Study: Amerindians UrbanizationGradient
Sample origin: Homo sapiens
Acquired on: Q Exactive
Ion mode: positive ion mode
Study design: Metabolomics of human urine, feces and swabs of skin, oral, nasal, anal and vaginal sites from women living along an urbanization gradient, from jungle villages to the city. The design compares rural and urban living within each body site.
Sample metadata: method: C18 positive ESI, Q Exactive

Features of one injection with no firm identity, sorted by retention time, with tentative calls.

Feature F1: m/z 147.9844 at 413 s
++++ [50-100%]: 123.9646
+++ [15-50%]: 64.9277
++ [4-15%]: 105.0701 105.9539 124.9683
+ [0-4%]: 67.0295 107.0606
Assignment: Likely inorganic or metal-containing ion. Estimated probability 0.80.

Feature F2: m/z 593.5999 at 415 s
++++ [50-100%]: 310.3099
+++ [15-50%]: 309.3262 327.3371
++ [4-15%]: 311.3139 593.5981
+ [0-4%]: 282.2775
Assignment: [M+H]+ of C38H76N2O2; probably CCCCCCCCCCCCCCCCCC(=O)NCCNC(=O)CCCCCCCCCCCCCCCCC or a near isomer. Class: Fatty Acyls. Estimated probability 0.75.
Assigned peaks: 309.3262 C20H41N2+ | 310.3099 C20H40NO+ | 327.3371 C20H43N2O+ | 593.5981 C38H77N2O2+ precursor
Structure candidates for C38H76N2O2 [M+H]+, most likely first: CCCCCCCCCCCCCCCCCC(=O)NCCNC(=O)CCCCCCCCCCCCCCCCC (0.75) | none of these (0.25)

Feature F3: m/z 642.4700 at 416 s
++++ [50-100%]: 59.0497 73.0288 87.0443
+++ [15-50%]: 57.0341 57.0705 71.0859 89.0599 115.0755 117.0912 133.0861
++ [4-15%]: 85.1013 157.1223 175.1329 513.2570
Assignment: Low-mass fragments fit 89.0599 C4H9O2+, 87.0443 C4H7O2+, 85.1013 C6H13+, 73.0288 C3H5O2+, 71.0859 C5H11+, 59.0497 C3H7O+, 57.0705 C4H9+, 57.0341 C3H5O+. Commonly read as 89.0599 (polyethylene glycol unit), though other structures fit.

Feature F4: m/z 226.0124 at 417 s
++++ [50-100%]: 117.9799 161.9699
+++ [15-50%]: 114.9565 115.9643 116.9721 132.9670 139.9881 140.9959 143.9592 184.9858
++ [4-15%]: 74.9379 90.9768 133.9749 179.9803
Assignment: Likely inorganic or metal-containing ion. Estimated probability 0.80.

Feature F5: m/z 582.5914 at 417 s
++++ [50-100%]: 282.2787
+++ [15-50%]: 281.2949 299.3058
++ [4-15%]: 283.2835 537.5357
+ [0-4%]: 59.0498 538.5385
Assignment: Tentative composition C36H76N3O2+. Estimated probability 0.58.
Assigned peaks: 281.2949 C18H37N2+ | 282.2787 C18H36NO+ | 299.3058 C18H39N2O+ | 537.5357 C34H69N2O2+ (C2H7N lost)
Structure candidates for C36H72N2O2 [M+NH4]+, most likely first: N-[2-(hexadecanoylamino)ethyl]octadecanamide, CCCCCCCCCCCCCCCCCC(=O)NCCNC(=O)CCCCCCCCCCCCCCC (0.16) | none of these (0.84)

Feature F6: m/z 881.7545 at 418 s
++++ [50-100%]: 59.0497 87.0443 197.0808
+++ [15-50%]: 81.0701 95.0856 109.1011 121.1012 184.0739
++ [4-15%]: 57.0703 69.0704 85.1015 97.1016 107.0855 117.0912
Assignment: C55H102NaO6+; most likely C55H102O6 as [M+Na]+. No structure assigned. Class: Glycerolipids. This scan alone may not settle the call. Estimated probability 0.81.
Assigned peaks: 57.0703 C4H9+ | 59.0497 C3H7O+ | 69.0704 C5H9+ | 81.0701 C6H9+ | 85.1015 C6H13+ | 87.0443 C4H7O2+ | 95.0856 C7H11+ | 97.1016 C7H13+ | 107.0855 C8H11+ | 109.1011 C8H13+ | 117.0912 C6H13O2+ | 121.1012 C9H13+ | 184.0739 C9H12O4+• | 197.0808 C10H13O4+

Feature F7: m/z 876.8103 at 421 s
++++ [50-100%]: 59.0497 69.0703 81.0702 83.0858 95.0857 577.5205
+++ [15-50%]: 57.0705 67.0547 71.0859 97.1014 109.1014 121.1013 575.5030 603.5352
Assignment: Low-mass fragments fit 121.1013 C9H13+, 109.1014 C8H13+, 97.1014 C7H13+, 95.0857 C7H11+, 83.0858 C6H11+, 81.0702 C6H9+, 71.0859 C5H11+, 69.0703 C5H9+, 67.0547 C5H7+, 59.0497 C3H7O+, 57.0705 C4H9+.

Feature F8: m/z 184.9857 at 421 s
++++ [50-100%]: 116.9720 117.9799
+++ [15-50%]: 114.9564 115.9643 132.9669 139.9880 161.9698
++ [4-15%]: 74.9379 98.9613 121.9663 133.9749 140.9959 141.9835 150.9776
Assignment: Likely inorganic or metal-containing ion. Estimated probability 0.80.
